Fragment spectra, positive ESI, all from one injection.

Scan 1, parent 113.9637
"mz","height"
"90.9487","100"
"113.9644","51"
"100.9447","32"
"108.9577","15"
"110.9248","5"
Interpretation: Probably not a sample metabolite as such: iron adduct ion, FeC2H4NO+. Confidence 0.96. Observed at 10.8 min.

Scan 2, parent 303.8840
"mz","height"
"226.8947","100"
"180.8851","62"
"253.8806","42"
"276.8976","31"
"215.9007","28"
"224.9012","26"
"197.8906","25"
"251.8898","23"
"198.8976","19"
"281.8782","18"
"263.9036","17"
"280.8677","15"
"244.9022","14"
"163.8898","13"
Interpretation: Reads as inorganic or metal-containing ion. Confidence 0.80. Observed at 10.7 min.

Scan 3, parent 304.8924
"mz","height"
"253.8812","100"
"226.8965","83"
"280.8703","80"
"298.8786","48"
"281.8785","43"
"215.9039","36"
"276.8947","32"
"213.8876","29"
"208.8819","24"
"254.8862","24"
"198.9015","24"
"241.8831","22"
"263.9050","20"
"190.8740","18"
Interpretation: Reads as inorganic or metal-containing ion. Confidence 0.80. Observed at 10.8 min.

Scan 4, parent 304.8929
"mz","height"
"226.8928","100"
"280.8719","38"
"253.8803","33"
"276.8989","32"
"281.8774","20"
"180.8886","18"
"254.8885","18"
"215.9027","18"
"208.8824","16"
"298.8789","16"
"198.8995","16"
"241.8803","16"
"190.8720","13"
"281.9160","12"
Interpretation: Reads as inorganic or metal-containing ion. Confidence 0.80. Observed at 10.7 min.

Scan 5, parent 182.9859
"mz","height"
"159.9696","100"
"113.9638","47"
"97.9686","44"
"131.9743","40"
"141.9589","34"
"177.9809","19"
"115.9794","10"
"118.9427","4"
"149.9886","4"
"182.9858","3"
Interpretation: Reads as inorganic or metal-containing ion. Confidence 0.80. Observed at 10.8 min.

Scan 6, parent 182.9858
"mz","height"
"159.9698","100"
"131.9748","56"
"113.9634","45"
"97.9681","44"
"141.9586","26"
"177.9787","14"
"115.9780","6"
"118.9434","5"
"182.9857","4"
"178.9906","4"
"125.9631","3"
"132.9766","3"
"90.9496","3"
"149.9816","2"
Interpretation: Reads as inorganic or metal-containing ion. Confidence 0.80. Observed at 10.8 min.

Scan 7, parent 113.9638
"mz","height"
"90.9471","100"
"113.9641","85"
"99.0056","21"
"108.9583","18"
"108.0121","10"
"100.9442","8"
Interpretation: Reads as inorganic or metal-containing ion. Confidence 0.80. Observed at 10.9 min.

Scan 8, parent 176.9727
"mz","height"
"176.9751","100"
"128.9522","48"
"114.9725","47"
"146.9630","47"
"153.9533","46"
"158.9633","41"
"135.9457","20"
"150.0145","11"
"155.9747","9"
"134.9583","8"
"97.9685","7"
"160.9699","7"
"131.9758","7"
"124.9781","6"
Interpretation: Reads as inorganic or metal-containing ion. Confidence 0.80. Observed at 10.9 min.

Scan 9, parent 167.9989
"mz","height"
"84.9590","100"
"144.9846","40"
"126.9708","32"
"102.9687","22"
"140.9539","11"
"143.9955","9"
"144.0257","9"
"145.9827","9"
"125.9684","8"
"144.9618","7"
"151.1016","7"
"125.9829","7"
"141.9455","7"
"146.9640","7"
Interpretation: Reads as inorganic or metal-containing ion. This scan alone may not settle the call. Confidence 0.78. Observed at 10.6 min.

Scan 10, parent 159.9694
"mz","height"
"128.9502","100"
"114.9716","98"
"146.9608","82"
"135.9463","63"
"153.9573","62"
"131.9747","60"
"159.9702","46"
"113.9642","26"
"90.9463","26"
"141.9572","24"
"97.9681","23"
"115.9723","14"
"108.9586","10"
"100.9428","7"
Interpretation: Reads as inorganic or metal-containing ion. Confidence 0.80. Observed at 10.8 min.

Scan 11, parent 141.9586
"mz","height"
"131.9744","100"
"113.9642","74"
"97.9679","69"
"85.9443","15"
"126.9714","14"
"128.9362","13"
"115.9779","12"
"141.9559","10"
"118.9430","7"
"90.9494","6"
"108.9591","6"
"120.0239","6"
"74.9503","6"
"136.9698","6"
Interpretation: Reads as inorganic or metal-containing ion. Confidence 0.80. Observed at 10.6 min.

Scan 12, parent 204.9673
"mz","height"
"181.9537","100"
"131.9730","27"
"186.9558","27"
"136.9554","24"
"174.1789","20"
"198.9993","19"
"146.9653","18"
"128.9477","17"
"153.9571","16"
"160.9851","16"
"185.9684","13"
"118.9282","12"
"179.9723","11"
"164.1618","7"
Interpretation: Reads as inorganic or metal-containing ion. This scan alone may not settle the call. Confidence 0.78. Observed at 10.9 min.

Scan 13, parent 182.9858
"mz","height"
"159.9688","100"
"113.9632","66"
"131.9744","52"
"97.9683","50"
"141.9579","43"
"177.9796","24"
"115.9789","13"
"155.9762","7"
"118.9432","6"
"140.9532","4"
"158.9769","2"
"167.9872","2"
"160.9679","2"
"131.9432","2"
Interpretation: Reads as inorganic or metal-containing ion. Confidence 0.80. Observed at 10.9 min.

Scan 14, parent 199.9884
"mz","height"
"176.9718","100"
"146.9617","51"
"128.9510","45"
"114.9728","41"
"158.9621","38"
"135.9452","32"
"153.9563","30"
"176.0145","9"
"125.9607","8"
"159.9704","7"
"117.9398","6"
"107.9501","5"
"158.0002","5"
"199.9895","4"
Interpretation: Reads as inorganic or metal-containing ion. Confidence 0.80. Observed at 10.9 min.

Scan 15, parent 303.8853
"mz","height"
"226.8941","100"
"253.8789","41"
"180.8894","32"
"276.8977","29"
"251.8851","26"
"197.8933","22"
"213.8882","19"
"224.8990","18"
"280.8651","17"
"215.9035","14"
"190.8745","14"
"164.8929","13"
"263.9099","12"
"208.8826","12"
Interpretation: Reads as inorganic or metal-containing ion. Confidence 0.80. Observed at 10.6 min.

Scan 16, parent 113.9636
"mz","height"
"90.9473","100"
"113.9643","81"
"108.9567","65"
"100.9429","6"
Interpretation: Probably not a sample metabolite as such: iron adduct ion, FeC2H4NO+. Confidence 0.96. Observed at 10.9 min.

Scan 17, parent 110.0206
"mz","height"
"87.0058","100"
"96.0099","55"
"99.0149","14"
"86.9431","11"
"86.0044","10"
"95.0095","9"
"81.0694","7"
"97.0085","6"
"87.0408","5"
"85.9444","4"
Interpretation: Probably not a sample metabolite as such: magnesium adduct ion, MgC2H4N3O+. This scan alone may not settle the call. Confidence 0.90. Observed at 10.7 min.

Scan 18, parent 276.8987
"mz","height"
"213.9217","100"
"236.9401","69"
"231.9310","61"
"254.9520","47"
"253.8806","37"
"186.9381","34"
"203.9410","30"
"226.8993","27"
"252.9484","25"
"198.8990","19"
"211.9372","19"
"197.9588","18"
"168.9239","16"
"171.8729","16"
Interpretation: Reads as inorganic or metal-containing ion. This scan alone may not settle the call. Confidence 0.57. Observed at 10.8 min.

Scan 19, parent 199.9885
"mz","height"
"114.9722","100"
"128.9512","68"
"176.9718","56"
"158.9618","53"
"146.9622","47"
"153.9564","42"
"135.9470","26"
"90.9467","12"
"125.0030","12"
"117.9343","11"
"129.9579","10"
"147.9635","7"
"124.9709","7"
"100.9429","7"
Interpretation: Reads as inorganic or metal-containing ion. Confidence 0.80. Observed at 10.9 min.

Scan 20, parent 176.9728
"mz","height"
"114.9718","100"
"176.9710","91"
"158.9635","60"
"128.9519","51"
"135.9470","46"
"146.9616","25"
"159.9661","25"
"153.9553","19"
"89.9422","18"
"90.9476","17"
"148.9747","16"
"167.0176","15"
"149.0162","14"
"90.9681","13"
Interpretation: Reads as inorganic or metal-containing ion. Confidence 0.80. Observed at 10.9 min.

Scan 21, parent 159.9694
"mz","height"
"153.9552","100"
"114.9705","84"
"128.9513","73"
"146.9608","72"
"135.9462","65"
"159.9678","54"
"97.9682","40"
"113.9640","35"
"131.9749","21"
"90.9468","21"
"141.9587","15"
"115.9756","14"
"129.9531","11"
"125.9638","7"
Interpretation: Reads as inorganic or metal-containing ion. Confidence 0.80. Observed at 10.8 min.

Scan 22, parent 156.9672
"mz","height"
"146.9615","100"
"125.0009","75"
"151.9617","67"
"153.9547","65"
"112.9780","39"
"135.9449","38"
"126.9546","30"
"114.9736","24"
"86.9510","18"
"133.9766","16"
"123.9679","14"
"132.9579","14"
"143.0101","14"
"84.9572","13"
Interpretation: Reads as inorganic or metal-containing ion. Confidence 0.80. Observed at 10.8 min.

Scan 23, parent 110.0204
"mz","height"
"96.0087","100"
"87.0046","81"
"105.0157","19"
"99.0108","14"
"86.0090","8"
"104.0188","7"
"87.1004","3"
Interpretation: Probably not a sample metabolite as such: magnesium adduct ion, MgC2H4N3O+. This scan alone may not settle the call. Confidence 0.90. Observed at 10.7 min.

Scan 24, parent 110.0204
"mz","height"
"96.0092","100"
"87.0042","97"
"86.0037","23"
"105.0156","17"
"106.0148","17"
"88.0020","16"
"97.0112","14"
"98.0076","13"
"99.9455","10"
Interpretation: Probably not a sample metabolite as such: magnesium adduct ion, MgC2H4N3O+. This scan alone may not settle the call. Confidence 0.90. Observed at 10.7 min.

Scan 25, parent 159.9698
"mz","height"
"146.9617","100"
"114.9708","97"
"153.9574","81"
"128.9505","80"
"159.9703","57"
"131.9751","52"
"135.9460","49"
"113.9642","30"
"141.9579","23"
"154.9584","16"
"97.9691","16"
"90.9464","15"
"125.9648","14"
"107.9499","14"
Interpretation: Reads as inorganic or metal-containing ion. Confidence 0.80. Observed at 10.8 min.

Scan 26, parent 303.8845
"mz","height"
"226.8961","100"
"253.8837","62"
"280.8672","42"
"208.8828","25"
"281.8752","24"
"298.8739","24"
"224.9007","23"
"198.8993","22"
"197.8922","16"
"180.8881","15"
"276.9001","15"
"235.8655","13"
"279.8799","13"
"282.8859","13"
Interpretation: Reads as inorganic or metal-containing ion. Confidence 0.80. Observed at 10.7 min.

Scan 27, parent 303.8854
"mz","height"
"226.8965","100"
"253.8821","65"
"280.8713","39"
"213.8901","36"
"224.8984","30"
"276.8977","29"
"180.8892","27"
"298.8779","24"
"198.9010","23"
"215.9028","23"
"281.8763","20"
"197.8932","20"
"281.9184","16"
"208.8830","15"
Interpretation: Reads as inorganic or metal-containing ion. Confidence 0.80. Observed at 10.7 min.

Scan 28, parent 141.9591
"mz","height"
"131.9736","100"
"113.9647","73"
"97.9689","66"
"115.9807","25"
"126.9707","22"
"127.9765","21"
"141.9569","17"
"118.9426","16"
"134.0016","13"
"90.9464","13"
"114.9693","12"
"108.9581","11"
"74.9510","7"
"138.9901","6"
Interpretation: Reads as inorganic or metal-containing ion. Confidence 0.80. Observed at 10.7 min.

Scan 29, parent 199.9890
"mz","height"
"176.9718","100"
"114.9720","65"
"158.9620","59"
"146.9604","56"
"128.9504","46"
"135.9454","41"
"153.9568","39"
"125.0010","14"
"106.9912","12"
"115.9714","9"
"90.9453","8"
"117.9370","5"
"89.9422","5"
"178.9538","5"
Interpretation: Reads as inorganic or metal-containing ion. Confidence 0.80. Observed at 10.9 min.

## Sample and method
Organism: Homo sapiens
Acquired on: maXis
Study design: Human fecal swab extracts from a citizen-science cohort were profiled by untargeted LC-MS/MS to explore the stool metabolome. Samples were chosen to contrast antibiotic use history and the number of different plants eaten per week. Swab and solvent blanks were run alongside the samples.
Extract: 90% ethanol
Material: feces (swab extract)
Dataset: AMG 500 09202016
